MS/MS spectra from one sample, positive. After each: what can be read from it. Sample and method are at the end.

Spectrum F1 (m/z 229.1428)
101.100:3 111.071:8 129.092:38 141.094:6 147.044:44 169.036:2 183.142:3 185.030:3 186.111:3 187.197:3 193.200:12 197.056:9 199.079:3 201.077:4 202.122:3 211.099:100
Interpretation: Best ion formula, uncertain: C12H21O4+. A better scan would help confirm this. Much of the strong signal is not assigned to this ion. It comes off at 607 s.

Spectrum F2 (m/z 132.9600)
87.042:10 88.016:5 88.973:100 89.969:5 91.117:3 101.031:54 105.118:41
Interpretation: Likely inorganic or metal-containing ion. A better scan would help confirm this. Estimated probability 0.78. It comes off at 608 s.

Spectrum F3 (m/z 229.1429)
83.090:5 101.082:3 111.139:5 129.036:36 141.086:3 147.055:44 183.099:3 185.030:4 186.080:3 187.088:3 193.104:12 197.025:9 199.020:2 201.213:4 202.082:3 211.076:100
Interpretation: Composition C12H21O4+; not identified further. A better scan would help confirm this. Much of the strong signal is not assigned to this ion. It comes off at 608 s.

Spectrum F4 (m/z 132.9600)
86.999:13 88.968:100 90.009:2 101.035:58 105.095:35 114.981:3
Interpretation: Likely inorganic or metal-containing ion. A better scan would help confirm this. Estimated probability 0.78. It comes off at 609 s.

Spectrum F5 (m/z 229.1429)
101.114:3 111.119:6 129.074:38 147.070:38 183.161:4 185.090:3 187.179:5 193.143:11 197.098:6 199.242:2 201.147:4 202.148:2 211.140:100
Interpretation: Composition C12H21O4+; not identified further. A better scan would help confirm this. Much of the strong signal is not assigned to this ion. It comes off at 609 s.

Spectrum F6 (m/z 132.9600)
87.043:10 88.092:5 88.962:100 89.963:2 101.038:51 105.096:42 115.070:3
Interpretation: Likely inorganic or metal-containing ion. A better scan would help confirm this. Estimated probability 0.78. It comes off at 610 s.

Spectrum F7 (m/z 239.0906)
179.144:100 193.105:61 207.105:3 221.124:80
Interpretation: Best ion formula, uncertain: C12H15O5+. A better scan would help confirm this. Much of the strong signal is not assigned to this ion. It comes off at 610 s.

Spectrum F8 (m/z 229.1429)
111.063:6 129.079:36 141.115:3 147.041:42 173.172:3 183.046:3 185.114:3 186.112:2 187.074:3 193.165:11 197.134:9 201.096:4 211.131:100[C12H19O3+ (H2O lost)]
Interpretation: Best ion formula, uncertain: C12H21O4+. A better scan would help confirm this. Estimated probability 0.84. It comes off at 610 s.

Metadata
Sample origin: Homo sapiens
MS platform: LTQ Orbitrap Velos (Thermo Scientific)
Run details: material: maternal plasma
Project: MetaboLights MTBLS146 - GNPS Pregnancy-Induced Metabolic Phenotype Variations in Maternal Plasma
